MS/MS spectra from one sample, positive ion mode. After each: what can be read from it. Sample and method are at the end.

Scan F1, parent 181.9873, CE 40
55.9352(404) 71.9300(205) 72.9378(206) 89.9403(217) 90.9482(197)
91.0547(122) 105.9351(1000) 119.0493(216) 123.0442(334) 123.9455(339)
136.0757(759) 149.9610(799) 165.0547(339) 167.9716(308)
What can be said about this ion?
Reads as inorganic or metal-containing ion. The spectrum may be mixed. Elutes at 2.2 min.

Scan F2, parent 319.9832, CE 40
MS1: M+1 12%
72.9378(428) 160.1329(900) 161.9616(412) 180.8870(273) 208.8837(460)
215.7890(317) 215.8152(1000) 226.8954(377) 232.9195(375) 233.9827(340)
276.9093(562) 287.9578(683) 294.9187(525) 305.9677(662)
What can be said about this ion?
Reads as inorganic or metal-containing ion. Elutes at 2.2 min.

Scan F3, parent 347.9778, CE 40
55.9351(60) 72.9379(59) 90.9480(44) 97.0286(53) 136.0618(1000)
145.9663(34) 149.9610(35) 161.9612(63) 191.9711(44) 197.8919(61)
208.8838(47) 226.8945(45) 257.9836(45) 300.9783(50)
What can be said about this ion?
Reads as inorganic or metal-containing ion. The spectrum may be mixed. Elutes at 2.2 min.

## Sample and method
Sample origin: Triticum aestivum
Acquired on: Thermo Q Exactive HF-X Orbitrap
Sample: extract: 80% methanol; material: grain; strain: Zhengmai 7698; method: positive polarity, C18; cultivar: ZM7698; chromatography: Reversed phase; Thermo Hypersil GOLD C18 (100 x 2.1mm, 1.9um)
Data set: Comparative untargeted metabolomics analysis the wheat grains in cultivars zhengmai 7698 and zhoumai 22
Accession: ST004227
